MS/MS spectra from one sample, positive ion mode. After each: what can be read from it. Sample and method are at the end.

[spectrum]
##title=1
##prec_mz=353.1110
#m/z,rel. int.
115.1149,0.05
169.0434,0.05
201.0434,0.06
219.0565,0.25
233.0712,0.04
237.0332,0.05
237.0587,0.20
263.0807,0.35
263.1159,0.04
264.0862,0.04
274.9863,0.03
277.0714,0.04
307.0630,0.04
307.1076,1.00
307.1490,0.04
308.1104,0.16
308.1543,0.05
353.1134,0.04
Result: Losses from the precursor: CH2O2 to 307.1076. Tentative formulas, best first: C19H17N2O5+ (73% of fragment height); C16H18FN2O6+ (83% of fragment height); C17H18N2NaO5+ (76% of fragment height). Observed at 0.9 min.

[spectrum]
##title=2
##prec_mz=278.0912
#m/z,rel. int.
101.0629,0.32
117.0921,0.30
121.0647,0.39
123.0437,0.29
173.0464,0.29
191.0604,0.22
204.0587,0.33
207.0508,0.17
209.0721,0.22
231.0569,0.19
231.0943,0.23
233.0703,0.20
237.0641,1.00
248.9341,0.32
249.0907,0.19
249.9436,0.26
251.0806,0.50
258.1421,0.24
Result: Losses from the precursor: HCN to 251.0806, CH3NO to 233.0703. Observed at 0.9 min.

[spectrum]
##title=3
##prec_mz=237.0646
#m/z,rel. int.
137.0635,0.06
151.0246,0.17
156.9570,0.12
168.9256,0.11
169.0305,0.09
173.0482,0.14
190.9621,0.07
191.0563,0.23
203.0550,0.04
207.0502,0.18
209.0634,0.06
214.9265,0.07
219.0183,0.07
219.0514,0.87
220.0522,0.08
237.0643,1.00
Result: Likely metal adduct ion. (p = 0.87). Observed at 0.9 min.

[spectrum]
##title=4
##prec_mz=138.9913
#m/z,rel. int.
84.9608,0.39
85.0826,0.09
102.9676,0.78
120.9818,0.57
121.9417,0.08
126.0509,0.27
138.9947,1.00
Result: Likely inorganic or metal-containing ion. (p = 0.80). Observed at 0.9 min.

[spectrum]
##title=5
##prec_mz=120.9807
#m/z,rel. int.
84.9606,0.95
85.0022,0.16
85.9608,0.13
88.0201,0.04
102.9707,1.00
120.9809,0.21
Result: Losses from the precursor: H2O to 102.9707, 2 H2O to 84.9606. Observed at 1.0 min.

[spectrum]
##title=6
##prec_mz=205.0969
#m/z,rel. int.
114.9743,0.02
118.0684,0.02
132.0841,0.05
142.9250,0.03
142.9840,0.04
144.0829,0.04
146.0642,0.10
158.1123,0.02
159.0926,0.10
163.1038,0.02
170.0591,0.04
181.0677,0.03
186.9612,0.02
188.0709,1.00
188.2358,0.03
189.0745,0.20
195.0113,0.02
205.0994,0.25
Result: Likely Tryptophan, NC(Cc1c[nH]c2ccccc12)C(=O)O (C11H12N2O2, [M+H]+). Class: Indoles and derivatives. This scan alone may not settle the call. (p = 0.72). Observed at 1.1 min.
Ranked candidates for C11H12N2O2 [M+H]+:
0.72 Tryptophan, NC(Cc1c[nH]c2ccccc12)C(=O)O
0.28 other
Peak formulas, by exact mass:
159.0926 C10H11N2+ tryptophan immonium
188.0709 C11H10NO2+ (NH3 lost)
205.0994 C11H13N2O2+ (precursor)

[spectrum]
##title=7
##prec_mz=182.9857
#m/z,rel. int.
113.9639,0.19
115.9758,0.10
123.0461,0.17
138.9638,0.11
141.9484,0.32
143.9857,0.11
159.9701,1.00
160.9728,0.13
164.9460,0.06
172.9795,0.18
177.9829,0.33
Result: Likely inorganic or metal-containing ion. (p = 0.80). Observed at 1.1 min.

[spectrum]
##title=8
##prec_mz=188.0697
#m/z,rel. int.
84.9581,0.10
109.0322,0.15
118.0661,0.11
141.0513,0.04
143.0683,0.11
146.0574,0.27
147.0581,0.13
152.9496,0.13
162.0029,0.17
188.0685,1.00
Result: Tentative composition C11H10NO2+. Observed at 1.1 min.

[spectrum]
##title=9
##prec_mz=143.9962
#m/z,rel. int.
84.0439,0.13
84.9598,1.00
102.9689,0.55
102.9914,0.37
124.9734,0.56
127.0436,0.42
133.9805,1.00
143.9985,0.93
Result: Likely inorganic or metal-containing ion. (p = 0.80). Observed at 1.1 min.

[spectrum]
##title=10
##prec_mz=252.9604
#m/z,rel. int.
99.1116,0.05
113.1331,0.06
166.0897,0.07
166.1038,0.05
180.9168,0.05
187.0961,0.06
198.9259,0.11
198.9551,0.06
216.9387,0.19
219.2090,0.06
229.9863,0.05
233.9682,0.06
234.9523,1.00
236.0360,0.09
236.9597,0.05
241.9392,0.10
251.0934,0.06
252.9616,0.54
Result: Likely inorganic or metal-containing ion. This scan alone may not settle the call. (p = 0.75). Observed at 1.2 min.

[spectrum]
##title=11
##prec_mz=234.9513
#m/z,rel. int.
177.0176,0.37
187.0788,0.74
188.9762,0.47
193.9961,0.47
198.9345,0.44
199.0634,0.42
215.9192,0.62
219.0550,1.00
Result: Likely inorganic or metal-containing ion. This scan alone may not settle the call. (p = 0.76). Observed at 1.2 min.

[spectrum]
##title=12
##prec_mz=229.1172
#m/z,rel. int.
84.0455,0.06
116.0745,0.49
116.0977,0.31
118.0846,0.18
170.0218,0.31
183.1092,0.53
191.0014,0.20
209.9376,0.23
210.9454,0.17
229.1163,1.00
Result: The ion is C10H17N2O4+. This scan alone may not settle the call. Observed at 1.2 min.

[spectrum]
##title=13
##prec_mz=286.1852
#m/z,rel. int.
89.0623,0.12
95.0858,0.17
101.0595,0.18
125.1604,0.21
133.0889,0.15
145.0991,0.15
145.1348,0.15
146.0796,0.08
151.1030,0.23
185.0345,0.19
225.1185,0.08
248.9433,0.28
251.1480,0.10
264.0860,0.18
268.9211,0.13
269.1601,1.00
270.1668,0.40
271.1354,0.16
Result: The ion is C11H28NO7+. This scan alone may not settle the call. Observed at 1.2 min.

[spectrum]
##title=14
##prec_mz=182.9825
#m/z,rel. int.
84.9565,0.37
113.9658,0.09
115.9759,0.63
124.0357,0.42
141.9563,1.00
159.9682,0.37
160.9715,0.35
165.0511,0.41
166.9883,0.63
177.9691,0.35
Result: Likely inorganic or metal-containing ion. This scan alone may not settle the call. (p = 0.65). Observed at 1.3 min.

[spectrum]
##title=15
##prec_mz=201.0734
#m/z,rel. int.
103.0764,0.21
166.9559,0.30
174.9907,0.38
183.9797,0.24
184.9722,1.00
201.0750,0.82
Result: Likely inorganic or metal-containing ion. This scan alone may not settle the call. (p = 0.75). Observed at 1.3 min.

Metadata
Species: Homo sapiens
MS platform: maXis
Extract: ethanol-water 1:1
Clinical group: healthy
Method: C18 reverse phase, ESI positive, maXis
Material: facial skin swab
Data set: Shiseido skin samples
MassIVE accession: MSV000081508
